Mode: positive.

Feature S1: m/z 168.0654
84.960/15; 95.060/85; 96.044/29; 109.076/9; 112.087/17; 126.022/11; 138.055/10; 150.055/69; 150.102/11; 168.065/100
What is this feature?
Composition C8H10NO3+; not identified further. Possibly formed in the source. Retention 19 s.

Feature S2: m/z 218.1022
71.049/13 C4H7O+; 84.044/37 C4H6NO+; 102.055/28 C4H8NO2+; 112.112/11 C7H14N+; 130.050/100 C5H8NO3+; 148.060/54 C5H10NO4+; 158.117/11; 172.133/41; 172.954/13; 189.069/11
What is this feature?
Tentatively 2-(butanoylamino)pentanedioic acid, CCCC(=O)NC(CCC(=O)O)C(=O)O (C9H15NO5, [M+H]+). Class: Carboxylic acids and derivatives. Retention 40 s.
Possible structures for C9H15NO5 [M+H]+ (probability): 64% 2-(butanoylamino)pentanedioic acid, CCCC(=O)NC(CCC(=O)O)C(=O)O | 36% other

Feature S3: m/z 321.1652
70.065/21 C4H8N+; 72.081/17 C4H10N+; 84.081/24 C5H10N+; 86.096/87 C5H12N+; 130.086/21 C6H12NO2+; 164.107/22 C10H14NO+; 173.128/100 C8H17N2O2+; 174.132/16; 201.123/19 C9H17N2O3+; 267.133/70 C13H19N2O4+
What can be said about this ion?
Ion formula probably C13H25N2O7+. This spectrum alone may not be enough to confirm it. Retention 28 s.

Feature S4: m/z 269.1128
60.045/70 C2H6NO+; 84.081/20 C5H10N+; 136.062/72; 136.076/68 C8H10NO+; 137.046/79; 152.057/29; 165.055/59 C9H9O3+; 182.081/100 C9H12NO3+; 223.108/34 C11H15N2O3+; 269.113/28 precursor
Identity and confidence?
[M+H]+ of C12H16N2O5; a weak lead is Ser-Tyr, NC(CO)C(=O)NC(Cc1ccc(O)cc1)C(=O)O or something close to it. Retention 25 s.
Possible structures for C12H16N2O5 [M+H]+ (probability): 67% Ser-Tyr, NC(CO)C(=O)NC(Cc1ccc(O)cc1)C(=O)O | 33% other

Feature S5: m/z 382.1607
72.081/23 C4H10N+; 86.096/37 C5H12N+; 102.055/16 C4H8NO2+; 120.081/25 C8H10N+; 136.076/100 C8H10NO+; 173.092/30 C7H13N2O3+; 182.081/14 C9H12NO3+; 201.087/16 C8H13N2O4+; 235.144/25 C13H19N2O2+; 249.160/15 C14H21N2O2+
Best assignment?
[M+H]+ of C17H23N3O7; a weak lead is Ala-Glu-Tyr, CC(N)C(=O)NC(CCC(=O)O)C(=O)NC(Cc1ccc(O)cc1)C(=O)O or something close to it. Retention 36 s.
Possible structures for C17H23N3O7 [M+H]+ (probability): 11% Ala-Glu-Tyr, CC(N)C(=O)NC(CCC(=O)O)C(=O)NC(Cc1ccc(O)cc1)C(=O)O | 89% other

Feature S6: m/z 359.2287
70.065/12 C4H8N+; 72.081/40 C4H10N+; 84.044/12 C4H6NO+; 86.096/71 C5H12N+; 130.050/53 C5H8NO3+; 147.076/100 C5H11N2O3+; 185.165/32 C10H21N2O+; 199.180/10 C11H23N2O+; 213.160/10 C11H21N2O2+; 260.160/13 C11H22N3O4+
What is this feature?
Ion C16H31N4O5+, likely [M+H]+ of C16H30N4O5; structure open. Retention 32 s.
Possible structures for C16H30N4O5 [M+H]+ (probability): 21% Val-Leu-Gln, CC(C)CC(NC(=O)C(N)C(C)C)C(=O)NC(CCC(N)=O)C(=O)O | 12% Val-Ile-Gln, CCC(C)C(NC(=O)C(N)C(C)C)C(=O)NC(CCC(N)=O)C(=O)O | 67% other

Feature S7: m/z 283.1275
56.050/10 C3H6N+; 70.065/12 C4H8N+; 74.060/100 C3H8NO+; 84.081/8 C5H10N+; 136.076/25 C8H10NO+; 165.055/28 C9H9O3+; 182.081/53 C9H12NO3+; 237.123/12 C12H17N2O3+; 265.120/5 C13H17N2O4+; 283.129/20 precursor
Identity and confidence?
Likely Thr-Tyr, CC(O)C(N)C(=O)NC(Cc1ccc(O)cc1)C(=O)O or a close isomer (C13H18N2O5, [M+H]+). Class: Carboxylic acids and derivatives. Retention 27 s.
Possible structures for C13H18N2O5 [M+H]+ (probability): 76% Thr-Tyr, CC(O)C(N)C(=O)NC(Cc1ccc(O)cc1)C(=O)O | 24% other

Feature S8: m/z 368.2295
70.065/8 C4H8N+; 72.081/11 C4H10N+; 84.081/12 C5H10N+; 86.097/6 C5H12N+; 110.071/100 C5H8N3+; 138.066/10 C6H8N3O+; 164.118/19 C9H14N3+; 209.140/65 C10H17N4O+; 237.135/48 C11H17N4O2+; 368.229/16 precursor
Best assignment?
Ion C17H30N5O4+, likely [M+H]+ of C17H29N5O4; structure open. Retention 35 s.
Possible structures for C17H29N5O4 [M+H]+ (probability): 17% CCC(C)C(NC(=O)C(NC(=O)C(N)Cc1cnc[nH]1)C(C)C)C(=O)O | 6% CC(C)CC(NC(=O)C(NC(=O)C(N)Cc1cnc[nH]1)C(C)C)C(=O)O | 77% other

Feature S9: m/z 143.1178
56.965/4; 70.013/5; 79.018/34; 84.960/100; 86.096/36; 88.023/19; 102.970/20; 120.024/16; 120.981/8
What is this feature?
Ion formula probably C7H15N2O+. Possibly formed in the source. Much of the strong signal is not assigned to this ion. Retention 35 s.

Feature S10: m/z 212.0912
72.081/18 C4H10N+; 84.081/43 C5H10N+; 86.096/40; 87.044/42 C4H7O2+; 120.081/26 C8H10N+; 126.055/50 C6H8NO2+; 129.102/17; 167.129/41; 194.079/18; 212.091/100 precursor
What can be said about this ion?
Ion C10H14NO4+, likely [M+H]+ of C10H13NO4; structure open. Retention 30 s.

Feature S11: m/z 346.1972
60.045/7 C2H6NO+; 72.081/76 C4H10N+; 84.081/7 C5H10N+; 86.096/100 C5H12N+; 105.066/8 C3H9N2O2+; 126.055/6 C6H8NO2+; 185.165/82 C10H21N2O+; 213.160/29 C11H21N2O2+; 216.098/8 C8H14N3O4+; 247.129/11 C10H19N2O5+
Best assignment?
Ion C15H28N3O6+, likely [M+H]+ of C15H27N3O6; structure open. Retention 38 s.
Possible structures for C15H27N3O6 [M+H]+ (probability): 11% Val-Leu-Asp, CC(C)CC(NC(=O)C(N)C(C)C)C(=O)NC(CC(=O)O)C(=O)O | 5% Val-Ile-Asp, CCC(C)C(NC(=O)C(N)C(C)C)C(=O)NC(CC(=O)O)C(=O)O | 3% Leu-Val-Asp, CC(C)CC(N)C(=O)NC(C(=O)NC(CC(=O)O)C(=O)O)C(C)C | 81% other

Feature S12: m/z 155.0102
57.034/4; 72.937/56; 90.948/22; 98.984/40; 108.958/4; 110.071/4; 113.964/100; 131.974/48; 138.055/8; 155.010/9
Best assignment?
Composition C3H8O5P+; not identified further. Much of the strong signal is not assigned to this ion. Retention 42 s.

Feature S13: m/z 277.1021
72.081/25 C4H10N+; 84.044/32 C4H6NO+; 84.081/81 C5H10N+; 128.107/17 C7H14NO+; 130.050/19 C5H8NO3+; 130.086/25 C6H12NO2+; 138.055/17 C7H8NO2+; 164.107/24; 223.144/100; 231.134/21
Which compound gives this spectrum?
Ion formula probably C10H17N2O7+. Retention 20 s.

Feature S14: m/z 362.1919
70.065/14 C4H8N+; 74.060/13 C3H8NO+; 86.096/100 C5H12N+; 101.071/13 C4H9N2O+; 102.055/15 C4H8NO2+; 120.065/24 C4H10NO3+; 187.144/87 C9H19N2O2+; 215.139/52 C10H19N2O3+; 231.097/15 C9H15N2O5+; 243.133/16 C11H19N2O4+
Annotation?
[M+H]+ of C15H27N3O7; a weak lead is Leu-Thr-Glu, CC(C)CC(N)C(=O)NC(C(=O)NC(CCC(=O)O)C(=O)O)C(C)O or something close to it. Class: Polypeptides. Retention 31 s.
Possible structures for C15H27N3O7 [M+H]+ (probability): 9% Leu-Glu-Thr, CC(C)CC(N)C(=O)NC(CCC(=O)O)C(=O)NC(C(=O)O)C(C)O | 5% Ile-Glu-Thr, CCC(C)C(N)C(=O)NC(CCC(=O)O)C(=O)NC(C(=O)O)C(C)O | 4% Leu-Thr-Glu, CC(C)CC(N)C(=O)NC(C(=O)NC(CCC(=O)O)C(=O)O)C(C)O | 82% other

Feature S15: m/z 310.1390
83.060/52 C4H7N2+; 84.044/49 C4H6NO+; 84.081/30 C5H10N+; 136.076/100 C8H10NO+; 165.055/31 C9H9O3+; 166.061/25 C7H8N3O2+; 182.081/64 C9H12NO3+; 247.107/60 C13H15N2O3+; 292.129/75 C14H18N3O4+; 293.111/37
What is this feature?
Likely Gln-Tyr, NC(=O)CCC(N)C(=O)NC(Cc1ccc(O)cc1)C(=O)O or a close isomer (C14H19N3O5, [M+H]+). Class: Carboxylic acids and derivatives. Retention 27 s.
Possible structures for C14H19N3O5 [M+H]+ (probability): 72% Gln-Tyr, NC(=O)CCC(N)C(=O)NC(Cc1ccc(O)cc1)C(=O)O | 4% NC(=O)CCC(N)C(=O)OC(=O)C(N)Cc1ccc(O)cc1 | 24% other

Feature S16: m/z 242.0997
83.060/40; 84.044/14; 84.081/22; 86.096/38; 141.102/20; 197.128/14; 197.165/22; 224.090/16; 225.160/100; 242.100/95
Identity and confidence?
Composition C9H17NNaO5+; not identified further. Retention 33 s.

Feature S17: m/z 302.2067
72.081/44 C4H10N+; 86.096/100 C5H12N+; 185.165/62 C10H21N2O+; 189.123/7 C8H17N2O3+; 203.139/4 C9H19N2O3+; 213.160/20 C11H21N2O2+
Best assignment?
[M+H]+ of C14H27N3O4; a weak lead is Ile-Val-Ala, CCC(C)C(N)C(=O)NC(C(=O)NC(C)C(=O)O)C(C)C or something close to it. Class: Polypeptides. Retention 41 s.
Possible structures for C14H27N3O4 [M+H]+ (probability): 24% Ile-Val-Ala, CCC(C)C(N)C(=O)NC(C(=O)NC(C)C(=O)O)C(C)C | 4% Val-Ile-Ala, CCC(C)C(NC(=O)C(N)C(C)C)C(=O)NC(C)C(=O)O | 3% Leu-Val-Ala, CC(C)CC(N)C(=O)NC(C(=O)NC(C)C(=O)O)C(C)C | 69% other

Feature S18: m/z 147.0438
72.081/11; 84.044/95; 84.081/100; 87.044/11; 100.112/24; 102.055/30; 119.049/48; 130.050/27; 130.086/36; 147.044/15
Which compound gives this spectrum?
Neutral losses: CO to 119.049. Low-mass fragments fit 84.081 C5H10N+, 84.044 C4H6NO+, 72.081 C4H10N+. Retention 22 s.

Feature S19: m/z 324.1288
60.056/65; 72.081/100 C4H10N+; 81.034/39 C5H5O+; 84.081/99 C5H10N+; 86.096/39 C5H12N+; 112.051/64; 130.086/43 C6H12NO2+; 136.062/43; 189.123/81; 307.128/38
Identity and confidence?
Tentatively COC1(C(=O)O)CC(O)C(NC(C)=O)C(C(O)C(O)CO)O1 (C12H21NO9, [M+H]+). A better scan would help confirm this. Retention 21 s.
Possible structures for C12H21NO9 [M+H]+ (probability): 59% COC1(C(=O)O)CC(O)C(NC(C)=O)C(C(O)C(O)CO)O1 | 3% COC1CC(O)(C(=O)O)OC(C(O)C(O)CO)C1NC(C)=O | 38% other

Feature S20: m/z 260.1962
72.081/22 C4H10N+; 84.081/85 C5H10N+; 86.096/100 C5H12N+; 129.102/24 C6H13N2O+; 130.050/37 C5H8NO3+; 130.086/14 C6H12NO2+; 143.118/23 C7H15N2O+; 147.076/62 C5H11N2O3+; 147.113/20 C6H15N2O2+; 260.197/20 precursor
Which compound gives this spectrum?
Likely H-Lys-Leu-OH, CC(C)CC(NC(=O)C(N)CCCCN)C(=O)O or a close isomer (C12H25N3O3, [M+H]+). Retention 21 s.
Possible structures for C12H25N3O3 [M+H]+ (probability): 9% Lysyl-Isoleucine, CCC(C)C(NC(=O)C(N)CCCCN)C(=O)O | 5% isoleucyl-lysine, CCC(C)C(N)C(=O)NC(CCCCN)C(=O)O | 5% H-Lys-Leu-OH, CC(C)CC(NC(=O)C(N)CCCCN)C(=O)O | 3% 6-amino-2-(2-aminohexanoylamino)hexanoic acid, CCCCC(N)C(=O)NC(CCCCN)C(=O)O | 78% other

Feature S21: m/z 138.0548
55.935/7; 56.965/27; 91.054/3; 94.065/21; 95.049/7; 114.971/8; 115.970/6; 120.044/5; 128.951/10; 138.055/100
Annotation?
Composition C7H8NO2+; not identified further. Retention 43 s.

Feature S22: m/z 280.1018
81.034/33 C5H5O+; 84.081/36 C5H10N+; 130.086/35 C6H12NO2+; 180.065/59 C9H10NO3+; 216.123/58; 226.071/42 C10H12NO5+; 244.081/43 C10H14NO6+; 244.117/47; 262.092/59 C10H16NO7+; 262.128/100
Annotation?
Ion C10H18NO8+, likely [M+H]+ of C10H17NO8; structure open. A better scan would help confirm this. Retention 19 s.

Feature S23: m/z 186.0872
70.065/54 C4H8N+; 84.044/53 C4H6NO+; 84.081/49 C5H10N+; 86.096/31 C5H12N+; 113.000/40; 116.071/42 C5H10NO2+; 126.055/42 C6H8NO2+; 138.055/100; 144.065/44 C6H10NO3+; 186.086/97 precursor
Which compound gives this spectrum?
Composition C7H12N3O3+; not identified further. Retention 20 s.

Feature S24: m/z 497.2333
121.028/23 C7H5O2+; 126.055/12 C6H8NO2+; 138.055/25 C7H8NO2+; 151.039/17 C8H7O3+; 167.034/24 C8H7O4+; 179.034/51 C9H7O4+; 182.045/13 C8H8NO4+; 196.060/16 C9H10NO4+; 197.045/17 C9H9O5+; 316.102/100
Best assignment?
Ion formula probably C20H37N2O12+. This ion alone may not settle the call. Retention 23 s.

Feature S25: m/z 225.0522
70.065/4; 71.049/39 C4H7O+; 84.081/4; 98.984/28 H4O4P+; 152.070/4; 155.010/100 C3H8O5P+; 178.122/4; 180.065/8; 182.081/5
What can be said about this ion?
Ion formula probably C7H14O6P+. Retention 41 s.
Possible structures (probability): 8% CCCC(=O)OCC1COP(=O)(O)O1 as [M+H]+ (in silico) | 5% PA 4:0, CCCC(=O)OCC(O)COP(=O)(O)O as [M+H-H2O]+ | 87% other

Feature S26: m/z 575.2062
72.081/28 C4H10N+; 86.096/60 C5H12N+; 138.055/29 C7H8NO2+; 226.068/100 C8H13NNaO5+; 244.079/46 C8H15NNaO6+; 351.117/36 C14H20N2NaO7+; 372.126/35 C14H23NNaO9+; 503.186/29; 543.176/37; 575.205/82 precursor
What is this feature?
Ion C22H36N2NaO14+, likely [M+Na]+ of C22H36N2O14; structure open. This ion alone may not settle the call. Retention 44 s.

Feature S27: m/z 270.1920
70.065/6 C4H8N+; 84.081/6 C5H10N+; 86.096/8 C5H12N+; 98.060/6 C5H8NO+; 148.112/4 C10H14N+; 183.149/26 C10H19N2O+; 211.144/89 C11H19N2O2+; 212.148/6; 253.166/14 C12H21N4O2+; 270.192/100 precursor
Best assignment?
[M+H]+ of C12H23N5O2; a weak lead is cyclo(L-Leu-Arg), CC(C)CC1NC(=O)C(CCCNC(=N)N)NC1=O or something close to it. Retention 42 s.
Possible structures for C12H23N5O2 [M+H]+ (probability): 36% cyclo(L-Leu-Arg), CC(C)CC1NC(=O)C(CCCNC(=N)N)NC1=O | 8% CCC(C)C1NC(=O)C(CCCNC(=N)N)NC1=O (in silico) | 56% other

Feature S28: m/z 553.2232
84.044/16 C4H6NO+; 109.028/27 C6H5O2+; 126.055/100 C6H8NO2+; 138.055/99 C7H8NO2+; 144.065/18 C6H10NO3+; 150.055/42 C8H8NO2+; 168.065/81 C8H10NO3+; 186.076/27 C8H12NO4+; 204.087/43 C8H14NO5+; 210.076/35 C10H12NO4+
What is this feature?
Ion C22H37N2O14+, likely [M+H]+ of C22H36N2O14; structure open. Retention 43 s.
Possible structures for C22H36N2O14 [M+H]+ (probability): 15% COC(=O)C(C)OC1C(NC(C)=O)C(O)OC(COC(C)=O)C1OC1OC(CO)C(O)C(O)C1NC(C)=O (in silico) | 85% other

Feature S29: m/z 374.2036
84.044/36 C4H6NO+; 84.081/16 C5H10N+; 86.096/100 C5H12N+; 130.050/25 C5H8NO3+; 132.102/20 C6H14NO2+; 147.076/46 C5H11N2O3+; 199.180/15 C11H23N2O+; 226.082/22 C9H12N3O4+; 294.144/20 C14H20N3O4+; 356.193/20 C15H26N5O5+
Identity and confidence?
[M+H]+ of C15H27N5O6; a weak lead is Leu-Asn-Gln, CC(C)CC(N)C(=O)NC(CC(N)=O)C(=O)NC(CCC(N)=O)C(=O)O or something close to it. Class: Polypeptides. Retention 38 s.

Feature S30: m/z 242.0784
71.049/22 C4H7O+; 72.081/9 C4H10N+; 83.061/6; 84.081/8 C5H10N+; 86.096/22; 98.984/9; 111.044/12 C6H7O2+; 129.102/11; 155.010/100; 225.052/29 C12H10NaO3+
Annotation?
Ion formula probably C12H13NNaO3+. This ion alone may not settle the call. Retention 43 s.

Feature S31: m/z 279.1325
70.065/100 C4H8N+; 72.081/6 C4H10N+; 84.081/12 C5H10N+; 86.096/13 C5H12N+; 120.081/8 C8H10N+; 130.086/6 C6H12NO2+; 150.058/6; 214.144/8; 260.149/6; 279.134/22 precursor
What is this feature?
[M+H]+ of C14H18N2O4; a weak lead is prolyltyrosine, O=C(O)C(Cc1ccc(O)cc1)NC(=O)C1CCCN1 or something close to it. Retention 30 s.
Possible structures for C14H18N2O4 [M+H]+ (probability): 64% prolyltyrosine, O=C(O)C(Cc1ccc(O)cc1)NC(=O)C1CCCN1 | 36% other

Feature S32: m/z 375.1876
72.081/35 C4H10N+; 84.044/18 C4H6NO+; 84.081/18 C5H10N+; 86.096/100 C5H12N+; 130.050/19 C5H8NO3+; 134.045/24 C4H8NO4+; 147.076/24 C5H11N2O3+; 197.128/19 C10H17N2O2+; 200.139/43 C9H18N3O2+; 201.123/15 C9H17N2O3+
Identity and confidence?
[M+H]+ of C15H26N4O7; a weak lead is Leu-Asp-Gln, CC(C)CC(N)C(=O)NC(CC(=O)O)C(=O)NC(CCC(N)=O)C(=O)O or something close to it. Retention 28 s.

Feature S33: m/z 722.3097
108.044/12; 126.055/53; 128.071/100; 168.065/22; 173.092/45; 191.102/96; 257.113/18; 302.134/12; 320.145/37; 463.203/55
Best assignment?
Low-mass fragments fit 173.092 C7H13N2O3+, 126.055 C6H8NO2+, 108.044 C6H6NO+. Retention 38 s.

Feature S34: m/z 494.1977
84.044/23 C4H6NO+; 102.055/16 C4H8NO2+; 116.071/17 C5H10NO2+; 126.055/40 C6H8NO2+; 138.055/100 C7H8NO2+; 144.066/29 C6H10NO3+; 148.060/100 C5H10NO4+; 168.065/25 C8H10NO3+; 186.076/20 C8H12NO4+; 301.139/17 C13H21N2O6+
Which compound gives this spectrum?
[M+H]+ of C19H31N3O12; a weak lead is CC(=O)NC1C(O)OC(CO)C(O)C1OC(C)C(=O)NC(C)C(=O)NC(CCC(=O)O)C(=O)O or something close to it. Retention 27 s.
Possible structures for C19H31N3O12 [M+H]+ (probability): 59% CC(=O)NC1C(O)OC(CO)C(O)C1OC(C)C(=O)NC(C)C(=O)NC(CCC(=O)O)C(=O)O | 41% other

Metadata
Organism or sample type: Mus musculus
Acquired on: Q Exactive
Preparation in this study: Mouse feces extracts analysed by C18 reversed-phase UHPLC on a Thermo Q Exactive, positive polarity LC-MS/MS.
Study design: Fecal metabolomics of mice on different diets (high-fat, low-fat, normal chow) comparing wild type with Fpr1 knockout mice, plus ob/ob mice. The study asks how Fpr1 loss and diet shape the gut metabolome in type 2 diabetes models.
Medium: normal chow diet
Material: feces
Genotype: wild type
Dataset: SEED - Fpr1
